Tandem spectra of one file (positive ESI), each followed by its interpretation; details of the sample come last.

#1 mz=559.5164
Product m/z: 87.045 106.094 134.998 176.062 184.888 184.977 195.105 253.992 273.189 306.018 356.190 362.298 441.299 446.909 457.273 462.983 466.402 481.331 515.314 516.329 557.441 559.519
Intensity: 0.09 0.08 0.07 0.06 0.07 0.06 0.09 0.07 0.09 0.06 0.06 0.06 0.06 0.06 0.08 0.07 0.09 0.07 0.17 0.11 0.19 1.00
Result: Tentative composition C34H68N2NaO2+. This ion alone may not settle the call. It comes off at 11.1 min.

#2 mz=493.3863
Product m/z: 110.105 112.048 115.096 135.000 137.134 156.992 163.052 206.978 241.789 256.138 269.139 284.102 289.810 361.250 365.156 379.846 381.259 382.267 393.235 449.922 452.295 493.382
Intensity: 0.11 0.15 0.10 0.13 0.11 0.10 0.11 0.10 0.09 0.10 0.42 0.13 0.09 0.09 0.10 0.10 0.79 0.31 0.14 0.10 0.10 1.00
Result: Tentative composition C28H54NaO5+. This scan alone may not settle the call. It comes off at 11.4 min.

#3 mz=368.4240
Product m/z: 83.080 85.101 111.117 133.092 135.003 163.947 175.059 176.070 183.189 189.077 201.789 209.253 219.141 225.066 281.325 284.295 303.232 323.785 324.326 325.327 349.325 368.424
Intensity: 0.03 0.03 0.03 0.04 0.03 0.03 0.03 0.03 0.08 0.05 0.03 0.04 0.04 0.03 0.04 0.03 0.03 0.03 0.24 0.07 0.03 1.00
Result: Composition C25H54N+; not identified further. This scan alone may not settle the call. It comes off at 10.4 min.

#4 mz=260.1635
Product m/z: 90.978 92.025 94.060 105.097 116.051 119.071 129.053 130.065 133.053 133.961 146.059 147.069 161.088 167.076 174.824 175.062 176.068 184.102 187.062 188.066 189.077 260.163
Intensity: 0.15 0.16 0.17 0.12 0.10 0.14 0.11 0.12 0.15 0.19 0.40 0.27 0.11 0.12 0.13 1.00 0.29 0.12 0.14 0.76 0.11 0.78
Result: [M+H]+ of C16H21NO2; probably 2-heptyl-3-hydroxy-4(1H)-Quinolone, CCCCCCCc1nc2ccccc2c(O)c1O or a near isomer. Much of the strong signal is not assigned to this ion. It comes off at 12.5 min.

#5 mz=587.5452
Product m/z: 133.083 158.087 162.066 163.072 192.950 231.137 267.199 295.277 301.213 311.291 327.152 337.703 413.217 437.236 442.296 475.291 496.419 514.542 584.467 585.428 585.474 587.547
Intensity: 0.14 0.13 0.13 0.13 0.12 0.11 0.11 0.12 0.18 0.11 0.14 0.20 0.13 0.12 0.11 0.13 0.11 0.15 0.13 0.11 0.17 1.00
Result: Tentative composition C36H72N2NaO2+. This ion alone may not settle the call. Much of the strong signal is not assigned to this ion. It comes off at 10.4 min.

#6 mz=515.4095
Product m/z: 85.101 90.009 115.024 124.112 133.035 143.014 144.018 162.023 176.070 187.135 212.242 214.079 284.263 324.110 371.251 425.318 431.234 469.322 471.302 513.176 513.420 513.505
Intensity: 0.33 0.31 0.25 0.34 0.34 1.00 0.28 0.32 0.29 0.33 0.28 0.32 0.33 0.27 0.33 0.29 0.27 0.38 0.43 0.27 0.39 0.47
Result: Tentative composition C30H59O4S+. This scan alone may not settle the call. Much of the strong signal is not assigned to this ion. It comes off at 12.9 min.

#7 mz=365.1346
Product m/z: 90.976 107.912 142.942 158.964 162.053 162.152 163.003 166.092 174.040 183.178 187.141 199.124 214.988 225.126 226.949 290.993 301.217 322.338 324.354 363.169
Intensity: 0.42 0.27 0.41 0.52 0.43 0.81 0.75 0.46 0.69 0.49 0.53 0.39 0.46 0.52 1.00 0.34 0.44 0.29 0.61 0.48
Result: Tentative composition C20H22NaO5+. This scan alone may not settle the call. Much of the strong signal is not assigned to this ion. It comes off at 12.0 min.

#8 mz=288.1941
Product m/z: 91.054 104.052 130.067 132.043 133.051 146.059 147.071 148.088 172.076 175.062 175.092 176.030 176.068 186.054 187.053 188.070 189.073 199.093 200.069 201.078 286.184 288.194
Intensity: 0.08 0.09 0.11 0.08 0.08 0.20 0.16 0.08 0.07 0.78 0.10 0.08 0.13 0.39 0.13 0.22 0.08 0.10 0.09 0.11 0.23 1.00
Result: Tentative composition C18H26NO2+. It comes off at 11.4 min.

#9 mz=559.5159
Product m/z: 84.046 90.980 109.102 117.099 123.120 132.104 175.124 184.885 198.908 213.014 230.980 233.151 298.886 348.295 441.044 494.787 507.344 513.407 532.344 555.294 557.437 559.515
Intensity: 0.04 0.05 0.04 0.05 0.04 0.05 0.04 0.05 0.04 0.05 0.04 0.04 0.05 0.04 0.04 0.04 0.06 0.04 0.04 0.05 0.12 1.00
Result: Tentative composition C34H68N2NaO2+. This ion alone may not settle the call. It comes off at 10.6 min.

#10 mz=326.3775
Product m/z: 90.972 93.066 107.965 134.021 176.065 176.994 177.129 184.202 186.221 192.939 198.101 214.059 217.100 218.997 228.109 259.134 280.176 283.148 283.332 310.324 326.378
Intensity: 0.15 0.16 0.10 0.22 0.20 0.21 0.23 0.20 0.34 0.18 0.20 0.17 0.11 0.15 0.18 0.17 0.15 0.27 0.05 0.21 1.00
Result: Tentative composition C22H48N+. Much of the strong signal is not assigned to this ion. It comes off at 12.8 min.

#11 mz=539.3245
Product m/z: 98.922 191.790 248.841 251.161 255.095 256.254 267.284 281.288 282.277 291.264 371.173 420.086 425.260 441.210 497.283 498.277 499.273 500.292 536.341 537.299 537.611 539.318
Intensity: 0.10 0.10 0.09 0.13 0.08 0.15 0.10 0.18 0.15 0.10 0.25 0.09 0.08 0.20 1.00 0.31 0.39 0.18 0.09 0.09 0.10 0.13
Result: Composition C31H49NaO4P+; not identified further. This ion alone may not settle the call. Much of the strong signal is not assigned to this ion. It comes off at 10.4 min.

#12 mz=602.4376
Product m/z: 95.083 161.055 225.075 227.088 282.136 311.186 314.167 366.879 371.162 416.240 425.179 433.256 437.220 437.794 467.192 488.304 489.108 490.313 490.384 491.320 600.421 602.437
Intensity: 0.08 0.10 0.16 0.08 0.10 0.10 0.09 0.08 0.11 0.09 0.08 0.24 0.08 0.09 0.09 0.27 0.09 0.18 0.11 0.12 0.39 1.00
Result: Tentative composition C34H61NNaO6+. This scan alone may not settle the call. It comes off at 10.3 min.

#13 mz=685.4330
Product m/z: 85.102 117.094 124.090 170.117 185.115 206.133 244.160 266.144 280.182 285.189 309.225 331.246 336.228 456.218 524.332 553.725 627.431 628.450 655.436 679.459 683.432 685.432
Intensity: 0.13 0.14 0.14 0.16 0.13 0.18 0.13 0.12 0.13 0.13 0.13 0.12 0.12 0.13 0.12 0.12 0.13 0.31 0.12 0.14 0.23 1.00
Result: Composition C42H63NaO4P+; not identified further. This ion alone may not settle the call. It comes off at 10.2 min.

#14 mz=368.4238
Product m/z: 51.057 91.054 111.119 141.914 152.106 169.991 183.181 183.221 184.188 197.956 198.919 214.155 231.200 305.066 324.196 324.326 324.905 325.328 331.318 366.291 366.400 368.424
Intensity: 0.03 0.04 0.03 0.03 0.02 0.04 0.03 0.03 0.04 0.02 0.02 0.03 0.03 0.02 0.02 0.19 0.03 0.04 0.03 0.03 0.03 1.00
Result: Tentative composition C25H54N+. This scan alone may not settle the call. It comes off at 11.0 min.

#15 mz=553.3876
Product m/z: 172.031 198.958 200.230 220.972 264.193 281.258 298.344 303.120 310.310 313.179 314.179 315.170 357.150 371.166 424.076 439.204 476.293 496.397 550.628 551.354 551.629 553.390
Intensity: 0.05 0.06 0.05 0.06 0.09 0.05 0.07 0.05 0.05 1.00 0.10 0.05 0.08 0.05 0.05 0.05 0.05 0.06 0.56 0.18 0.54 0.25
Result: [M+Na]+ of C33H54O5; a weak lead is vitamin e succinate, Cc1c(C)c2c(c(C)c1OC(=O)CCC(=O)O)CCC(C)(CCCC(C)CCCC(C)CCCC(C)C)O2 or something close to it. Much of the strong signal is not assigned to this ion. It comes off at 10.9 min.

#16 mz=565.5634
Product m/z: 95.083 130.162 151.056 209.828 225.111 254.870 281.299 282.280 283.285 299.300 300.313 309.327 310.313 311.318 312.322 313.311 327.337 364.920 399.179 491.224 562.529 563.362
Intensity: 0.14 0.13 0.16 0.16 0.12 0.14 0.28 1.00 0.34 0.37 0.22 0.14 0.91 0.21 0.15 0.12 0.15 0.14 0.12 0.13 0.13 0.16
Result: Tentative composition C36H73N2O2+. This scan alone may not settle the call. It comes off at 10.5 min.

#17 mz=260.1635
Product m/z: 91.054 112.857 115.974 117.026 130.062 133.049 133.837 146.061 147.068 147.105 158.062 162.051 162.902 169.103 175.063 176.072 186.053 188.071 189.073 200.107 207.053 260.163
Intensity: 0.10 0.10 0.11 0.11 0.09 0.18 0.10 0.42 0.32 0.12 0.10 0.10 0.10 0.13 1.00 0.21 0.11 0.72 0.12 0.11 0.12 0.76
ann: [C7H7+] - - - - - - [C9H8NO+] - - - - - - - - - [C11H10NO2+ (loss of C5H12)] - [C13H14NO+ (loss of C3H8O)] - [C16H22NO2+ (precursor)]
Result: [M+H]+ of C16H21NO2; a weak lead is 2-heptyl-3-hydroxy-4(1H)-Quinolone, CCCCCCCc1nc2ccccc2c(O)c1O or something close to it. Class: Quinolines and derivatives. Estimated probability 0.57. It comes off at 12.0 min.
Ranked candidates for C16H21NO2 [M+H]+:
2-heptyl-3-hydroxy-4(1H)-Quinolone, CCCCCCCc1nc2ccccc2c(O)c1O, p=0.43
other, p=0.57

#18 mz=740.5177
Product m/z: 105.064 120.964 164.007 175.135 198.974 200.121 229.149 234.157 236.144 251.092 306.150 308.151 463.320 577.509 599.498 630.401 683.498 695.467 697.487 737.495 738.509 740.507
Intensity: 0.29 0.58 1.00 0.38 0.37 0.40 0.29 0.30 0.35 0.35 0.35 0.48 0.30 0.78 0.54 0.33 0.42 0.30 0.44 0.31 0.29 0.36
ann: - - [C2H8NNaO4P+] - - - - - [C17H18N+] [C13H15O5+] - - [C24H48O6P+] - [C37H68NaO4+] - - - - - - -
Result: A weak lead: PE 34:1, C39H76NO8P, [M+Na]+. This scan alone may not settle the call. Estimated probability 0.69. It comes off at 11.4 min.

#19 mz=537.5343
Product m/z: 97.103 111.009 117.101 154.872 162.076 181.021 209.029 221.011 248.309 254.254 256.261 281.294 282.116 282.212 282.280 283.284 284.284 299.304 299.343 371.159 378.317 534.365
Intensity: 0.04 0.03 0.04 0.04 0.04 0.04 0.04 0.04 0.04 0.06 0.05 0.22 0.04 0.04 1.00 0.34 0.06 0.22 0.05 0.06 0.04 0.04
ann: - - [C5H13N2O+] - - - - - - - [C16H34NO+] [C18H37N2+] - - [C18H36NO+] - - [C18H39N2O+] [C19H43N2+] - - -
Result: [M+H]+ of C34H68N2O2; a weak lead is N-[2-(hexadecanoylamino)ethyl]hexadecanamide, CCCCCCCCCCCCCCCC(=O)NCCNC(=O)CCCCCCCCCCCCCCC or something close to it. Estimated probability 0.66. It comes off at 10.6 min.
Ranked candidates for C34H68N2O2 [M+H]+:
N-[2-(hexadecanoylamino)ethyl]hexadecanamide, CCCCCCCCCCCCCCCC(=O)NCCNC(=O)CCCCCCCCCCCCCCC, p=0.66
other, p=0.34

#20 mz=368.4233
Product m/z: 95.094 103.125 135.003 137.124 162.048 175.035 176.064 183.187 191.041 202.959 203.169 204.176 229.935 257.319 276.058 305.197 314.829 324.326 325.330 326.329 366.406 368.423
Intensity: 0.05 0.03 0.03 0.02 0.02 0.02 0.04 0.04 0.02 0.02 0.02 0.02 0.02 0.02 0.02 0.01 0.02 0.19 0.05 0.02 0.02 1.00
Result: Tentative composition C25H54N+. This scan alone may not settle the call. It comes off at 12.6 min.

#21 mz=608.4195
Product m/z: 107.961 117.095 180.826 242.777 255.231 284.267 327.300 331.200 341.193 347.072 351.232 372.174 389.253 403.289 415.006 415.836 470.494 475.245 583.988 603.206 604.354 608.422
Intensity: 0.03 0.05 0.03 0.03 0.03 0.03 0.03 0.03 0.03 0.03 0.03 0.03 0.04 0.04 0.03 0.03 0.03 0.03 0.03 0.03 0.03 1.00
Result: Tentative composition C36H60NNaO3P+. This ion alone may not settle the call. It comes off at 11.8 min.

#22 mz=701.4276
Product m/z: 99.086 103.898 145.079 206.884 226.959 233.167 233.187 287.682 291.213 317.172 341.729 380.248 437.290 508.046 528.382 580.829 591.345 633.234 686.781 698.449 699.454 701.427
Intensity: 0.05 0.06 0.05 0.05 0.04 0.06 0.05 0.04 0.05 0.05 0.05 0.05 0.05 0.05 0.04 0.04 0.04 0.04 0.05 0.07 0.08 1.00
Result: Tentative composition C40H61O10+. This scan alone may not settle the call. It comes off at 10.9 min.

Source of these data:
Organism or sample type: Staphylococcus aureus
Instrument: maXis
Preparation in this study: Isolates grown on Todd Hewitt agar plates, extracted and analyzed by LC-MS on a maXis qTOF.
Sample metadata: material: clinical isolate from cystic fibrosis patient; medium: Todd Hewitt agar
Study: CF Strains Todd Hewitt Agar
